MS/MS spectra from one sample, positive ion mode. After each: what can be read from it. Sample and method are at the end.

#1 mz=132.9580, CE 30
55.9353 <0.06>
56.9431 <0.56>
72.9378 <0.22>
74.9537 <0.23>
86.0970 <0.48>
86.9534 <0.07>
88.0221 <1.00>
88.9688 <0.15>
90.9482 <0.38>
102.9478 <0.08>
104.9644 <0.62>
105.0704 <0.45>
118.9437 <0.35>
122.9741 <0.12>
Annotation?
Likely inorganic or metal-containing ion. Confidence 0.80. The spectrum may be mixed. RT = 369 s

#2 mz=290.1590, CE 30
71.0896 <0.15>
88.0761 <0.12>
101.0602 <0.20> [C5H9O2+]
111.0442 <0.14> [C6H7O2+]
119.0864 <0.12> [C9H11+]
120.0898 <0.12>
127.0757 <0.30> [C7H11O2+]
129.0550 <0.16> [C6H9O3+]
139.1111 <0.16>
167.1066 <0.21> [C10H15O2+]
169.0866 <1.00> [C9H13O3+]
185.1187 <0.12> [C10H17O3+]
227.1277 <0.15> [C12H19O4+]
237.1136 <0.12> [C13H17O4+]
What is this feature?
Ion C13H24NO6+, likely [M+NH4]+ of C13H20O6; structure open. Confidence 0.89. RT = 370 s.
Chance of each structure for C13H20O6 [M+NH4]+: 6,8-dioxotridecanedioic acid, O=C(O)CCCCC(=O)CC(=O)CCCCC(=O)O 5%; CCC1CC(=O)OC(C)CC(=O)OC(C)CC(=O)O1 3%; CC(C)(CC(=O)CC(=O)CC(C)(C)C(=O)O)C(=O)O (in silico) 3%; not listed 89%

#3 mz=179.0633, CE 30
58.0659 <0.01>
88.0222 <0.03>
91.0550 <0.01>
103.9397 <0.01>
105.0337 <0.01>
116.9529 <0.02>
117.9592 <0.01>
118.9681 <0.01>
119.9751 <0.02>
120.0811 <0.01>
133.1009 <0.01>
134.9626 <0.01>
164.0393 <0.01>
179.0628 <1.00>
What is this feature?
Likely inorganic or metal-containing ion. A better scan would help confirm this. Confidence 0.78. RT = 370 s

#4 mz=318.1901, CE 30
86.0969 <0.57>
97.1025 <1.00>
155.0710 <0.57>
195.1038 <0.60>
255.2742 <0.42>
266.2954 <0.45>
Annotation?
Ion formula probably C15H28NO6+. A better scan would help confirm this. RT = 371 s

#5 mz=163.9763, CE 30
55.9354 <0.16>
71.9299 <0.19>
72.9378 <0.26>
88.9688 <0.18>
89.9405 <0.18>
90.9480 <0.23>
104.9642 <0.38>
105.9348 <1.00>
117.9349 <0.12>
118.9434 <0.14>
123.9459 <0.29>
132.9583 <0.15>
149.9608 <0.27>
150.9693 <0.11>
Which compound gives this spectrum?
Likely inorganic or metal-containing ion. Confidence 0.80. RT = 371 s

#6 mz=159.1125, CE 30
70.0294 <0.03>
72.0451 <1.00> [C3H6NO+]
114.0552 <0.49> [C5H8NO2+]
159.1136 <0.29> [C7H15N2O2+ (precursor)]
Best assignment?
[M+H]+ of C7H14N2O2; a weak lead is N,N-dimethylmorpholine-4-carboxamide, CN(C)C(=O)N1CCOCC1 or something close to it. Confidence 0.51. RT = 371 s.
Chance of each structure for C7H14N2O2 [M+H]+: N,N-dimethylmorpholine-4-carboxamide, CN(C)C(=O)N1CCOCC1 40%; not listed 60%

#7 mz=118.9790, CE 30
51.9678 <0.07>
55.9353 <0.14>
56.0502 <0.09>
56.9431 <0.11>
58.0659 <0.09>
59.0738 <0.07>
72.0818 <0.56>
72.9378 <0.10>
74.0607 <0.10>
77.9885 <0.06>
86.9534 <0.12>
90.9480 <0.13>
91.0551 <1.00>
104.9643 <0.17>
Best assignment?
Likely inorganic or metal-containing ion. A better scan would help confirm this. Confidence 0.78. RT = 371 s

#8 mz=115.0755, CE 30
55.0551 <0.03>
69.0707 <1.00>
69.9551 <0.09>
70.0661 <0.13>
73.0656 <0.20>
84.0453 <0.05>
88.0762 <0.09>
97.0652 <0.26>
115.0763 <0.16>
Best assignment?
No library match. No formula scored well. Precursor loses H2O to 97.0652, C2H2O to 73.0656, CH2O2 to 69.0707. By mass alone: 97.0652 C6H9O+. RT = 372 s

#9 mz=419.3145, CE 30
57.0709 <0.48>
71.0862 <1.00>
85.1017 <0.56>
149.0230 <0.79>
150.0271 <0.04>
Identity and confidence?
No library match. No formula scored well. By mass alone: 85.1017 C6H13+, 71.0862 C5H11+. RT = 372 s

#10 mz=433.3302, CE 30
52.9136 <0.06>
57.0708 <0.63> [C4H9+]
70.0661 <0.08>
71.0862 <1.00> [C5H11+]
72.9378 <0.08>
85.1016 <0.80> [C6H13+]
149.0227 <0.78>
259.2939 <0.06>
339.0231 <0.07>
What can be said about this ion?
Ion C27H45O4+, likely [M+H]+ of C27H44O4; structure open. Class: Benzene and substituted derivatives. Confidence 0.92. RT = 372 s.
Chance of each structure for C27H44O4 [M+H]+: CC(C)CCCCCCCOC(=O)c1ccccc1C(=O)OCCCCCCC(C)C 14%; 2-O-decyl 1-O-nonyl benzene-1,2-dicarboxylate, CCCCCCCCCCOC(=O)c1ccccc1C(=O)OCCCCCCCCC 9%; not listed 77%

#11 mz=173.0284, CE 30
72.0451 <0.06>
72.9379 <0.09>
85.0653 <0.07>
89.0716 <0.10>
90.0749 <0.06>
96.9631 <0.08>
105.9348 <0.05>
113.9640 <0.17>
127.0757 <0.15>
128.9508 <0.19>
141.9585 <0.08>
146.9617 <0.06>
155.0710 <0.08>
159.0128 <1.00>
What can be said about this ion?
Likely inorganic or metal-containing ion. Confidence 0.80. RT = 373 s

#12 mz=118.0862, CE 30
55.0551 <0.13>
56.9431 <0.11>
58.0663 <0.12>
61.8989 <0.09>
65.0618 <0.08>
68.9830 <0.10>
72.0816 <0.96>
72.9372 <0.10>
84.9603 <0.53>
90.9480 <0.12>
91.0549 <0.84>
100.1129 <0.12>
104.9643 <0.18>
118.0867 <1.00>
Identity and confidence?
The ion is C5H12NO2+. RT = 373 s

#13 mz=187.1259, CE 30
81.0706 <0.05> [C6H9+]
83.0861 <0.18> [C6H11+]
88.0221 <0.97> [C3H6NS+]
109.0656 <0.11>
111.0809 <0.07>
123.0802 <0.08>
125.0965 <0.05>
127.0757 <0.04>
141.0912 <0.06>
142.0691 <0.05> [C7H12NS+]
153.0919 <0.05>
169.0868 <0.06>
172.9928 <0.16>
187.1272 <1.00> [C9H19N2S+ (precursor)]
What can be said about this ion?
Ion C9H19N2S+, likely [M+H]+ of C9H18N2S; structure open. Confidence 0.73. RT = 373 s.
Chance of each structure for C9H18N2S [M+H]+: 3-cyclohexyl-1,1-dimethylthiourea, CN(C)C(=S)NC1CCCCC1 45%; not listed 55%

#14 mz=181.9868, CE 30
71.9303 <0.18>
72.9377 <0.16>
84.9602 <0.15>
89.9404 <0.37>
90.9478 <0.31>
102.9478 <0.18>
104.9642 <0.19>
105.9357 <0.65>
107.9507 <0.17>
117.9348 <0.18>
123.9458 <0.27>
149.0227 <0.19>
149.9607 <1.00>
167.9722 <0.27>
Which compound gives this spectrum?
Likely inorganic or metal-containing ion. Confidence 0.80. RT = 373 s

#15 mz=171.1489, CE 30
72.0451 <0.18> [C3H6NO+]
83.0860 <0.04> [C6H11+]
89.0715 <0.44> [C3H9N2O+]
92.0502 <0.02> [C6H6N+]
111.0442 <0.02>
125.0963 <0.02> [C8H13O+]
157.0173 <0.02>
171.1490 <1.00> [C9H19N2O+ (precursor)]
Identity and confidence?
Tentatively 3-Cyclohexyl-1,1-dimethylurea, CN(C)C(=O)NC1CCCCC1 (C9H18N2O, [M+H]+). Confidence 0.65. RT = 374 s.
Chance of each structure for C9H18N2O [M+H]+: 3-Cyclohexyl-1,1-dimethylurea, CN(C)C(=O)NC1CCCCC1 65%; not listed 35%

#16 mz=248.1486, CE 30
55.9353 <0.17>
90.9488 <0.14>
111.0442 <0.31> [C6H7O2+]
129.0912 <0.15> [C7H13O2+]
139.0753 <0.17> [C8H11O2+]
153.0919 <0.23> [C9H13O2+]
167.1066 <0.14> [C10H15O2+]
171.0666 <1.00> [C8H11O4+]
185.0829 <0.19>
195.1012 <0.19> [C11H15O3+]
213.1143 <0.27>
Annotation?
Ion formula probably C11H22NO5+. This ion alone may not settle the call. Confidence 0.86. RT = 375 s

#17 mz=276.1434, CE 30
109.0656 <0.46> [C7H9O+]
116.0709 <1.00> [C5H10NO2+]
139.0753 <0.78> [C8H11O2+]
153.0901 <0.41>
155.0710 <0.72> [C8H11O3+]
170.0586 <0.35> [C8H10O4+•]
179.1082 <0.30>
183.1024 <0.29> [C10H15O3+]
195.1012 <0.66> [C11H15O3+]
213.1114 <0.39>
223.0980 <0.36> [C12H15O4+]
241.1077 <0.49> [C12H17O5+]
259.1079 <0.43>
What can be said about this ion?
Ion formula probably C12H22NO6+. Confidence 0.80. RT = 375 s

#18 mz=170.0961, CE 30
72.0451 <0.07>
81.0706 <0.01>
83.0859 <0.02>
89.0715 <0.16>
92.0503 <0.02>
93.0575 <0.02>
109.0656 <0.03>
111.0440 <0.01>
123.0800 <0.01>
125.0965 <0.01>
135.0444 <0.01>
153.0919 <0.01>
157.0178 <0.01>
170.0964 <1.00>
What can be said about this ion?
The ion is C12H12N+. RT = 375 s

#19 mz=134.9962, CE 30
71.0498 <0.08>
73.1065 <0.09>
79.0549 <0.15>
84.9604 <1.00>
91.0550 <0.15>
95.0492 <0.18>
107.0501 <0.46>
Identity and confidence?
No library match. No formula scored well. RT = 376 s

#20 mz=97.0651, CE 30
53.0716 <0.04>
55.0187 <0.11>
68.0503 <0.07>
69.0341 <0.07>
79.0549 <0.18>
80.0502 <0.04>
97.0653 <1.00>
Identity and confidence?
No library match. No formula scored well. Precursor loses H2O to 79.0549, C2H4 to 69.0341, C3H6 to 55.0187. By mass alone: 79.0549 C6H7+, 69.0341 C4H5O+. RT = 376 s

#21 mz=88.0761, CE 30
56.0506 <0.01> [C3H6N+]
69.0706 <0.02>
70.0661 <0.26> [C4H8N+]
72.9987 <0.02>
88.0761 <1.00> [C4H10NO+ (precursor)]
Best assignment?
The ion is C4H10NO+. Confidence 0.92. RT = 377 s.
Chance of each structure: Diethanolamine, OCCNCCO as [M+H-H2O]+ 28%; 1,2-dimethylaziridin-2-ol, CN1CC1(C)O as [M+H]+ 5%; 2-(1-Aziridinyl)ethanol, OCCN1CC1 as [M+H]+ 4%; not listed 63%

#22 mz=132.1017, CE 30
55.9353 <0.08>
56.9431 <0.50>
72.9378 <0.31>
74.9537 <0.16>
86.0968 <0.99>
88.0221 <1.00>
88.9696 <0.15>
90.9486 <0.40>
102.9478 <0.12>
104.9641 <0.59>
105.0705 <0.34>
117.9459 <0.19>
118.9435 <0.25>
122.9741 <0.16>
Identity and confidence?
The ion is C6H14NO2+. Some main peaks are unassigned, so the spectrum may be mixed. RT = 377 s

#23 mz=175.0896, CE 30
88.0220 <1.00> [C3H6NS+]
114.9568 <0.09>
115.9640 <0.05>
116.9728 <0.03>
117.9799 <0.07>
130.0324 <0.86> [C5H8NOS+]
132.9668 <0.03>
161.0088 <0.03>
175.0894 <0.12> [C7H15N2OS+ (precursor)]
Identity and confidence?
Ion C7H15N2OS+, likely [M+H]+ of C7H14N2OS; structure open. Confidence 0.89. RT = 378 s.
Chance of each structure for C7H14N2OS [M+H]+: N,N-dimethylmorpholine-4-carbothioamide, CN(C)C(=S)N1CCOCC1 37%; not listed 63%

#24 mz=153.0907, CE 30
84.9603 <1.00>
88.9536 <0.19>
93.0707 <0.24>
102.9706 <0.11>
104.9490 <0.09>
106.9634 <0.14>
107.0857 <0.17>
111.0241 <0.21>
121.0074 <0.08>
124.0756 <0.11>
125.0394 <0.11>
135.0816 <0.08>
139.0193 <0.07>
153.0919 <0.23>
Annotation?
Ion C9H13O2+, likely [M+H]+ of C9H12O2; structure open. Some main peaks are unassigned, so the spectrum may be mixed. RT = 378 s

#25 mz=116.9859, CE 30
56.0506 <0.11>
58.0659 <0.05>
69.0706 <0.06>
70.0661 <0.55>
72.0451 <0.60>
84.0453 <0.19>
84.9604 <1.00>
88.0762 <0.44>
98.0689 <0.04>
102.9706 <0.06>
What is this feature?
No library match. No formula scored well. Precursor loses CH4O to 84.9604. RT = 378 s

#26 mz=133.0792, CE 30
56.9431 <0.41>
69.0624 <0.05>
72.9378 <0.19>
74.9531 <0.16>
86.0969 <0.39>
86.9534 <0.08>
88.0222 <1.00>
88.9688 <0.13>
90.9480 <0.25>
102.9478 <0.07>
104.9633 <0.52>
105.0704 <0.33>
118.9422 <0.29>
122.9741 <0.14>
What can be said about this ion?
Ion formula probably C5H13N2S+. Some main peaks are unassigned, so the spectrum may be mixed. RT = 378 s

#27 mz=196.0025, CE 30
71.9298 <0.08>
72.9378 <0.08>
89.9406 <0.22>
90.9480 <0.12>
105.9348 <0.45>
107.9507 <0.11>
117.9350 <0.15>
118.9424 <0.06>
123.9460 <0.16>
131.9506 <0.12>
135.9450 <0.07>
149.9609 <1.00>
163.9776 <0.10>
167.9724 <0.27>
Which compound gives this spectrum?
Likely inorganic or metal-containing ion. Confidence 0.80. RT = 378 s

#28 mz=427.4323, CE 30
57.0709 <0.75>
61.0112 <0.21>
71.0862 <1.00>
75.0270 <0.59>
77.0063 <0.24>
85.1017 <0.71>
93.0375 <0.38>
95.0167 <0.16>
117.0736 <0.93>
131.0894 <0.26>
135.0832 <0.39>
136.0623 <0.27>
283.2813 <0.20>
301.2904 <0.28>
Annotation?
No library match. No formula scored well. By mass alone: 136.0623 C5H6N5+, 85.1017 C6H13+, 71.0862 C5H11+. Possible markers: 136.0623 (protonated adenine). RT = 379 s

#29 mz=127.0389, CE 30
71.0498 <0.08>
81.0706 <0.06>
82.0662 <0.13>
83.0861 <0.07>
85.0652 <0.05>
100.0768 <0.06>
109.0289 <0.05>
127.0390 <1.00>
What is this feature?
Ion formula probably C6H7O3+. RT = 380 s

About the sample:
Source: Homo sapiens
Acquired on: Agilent 6545 QTOF
Preparation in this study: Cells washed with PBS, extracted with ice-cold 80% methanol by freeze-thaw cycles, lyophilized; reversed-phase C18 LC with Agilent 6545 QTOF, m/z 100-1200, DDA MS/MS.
Sample: extract: 80% methanol; strain: MDA-MB-231; material: breast cancer cells; genotype: control (empty vector); chromatography: Reversed phase; Agilent InfityLab Poroshell 120 SB-C18 (100 x 2.1mm, 2.7um)
Dataset: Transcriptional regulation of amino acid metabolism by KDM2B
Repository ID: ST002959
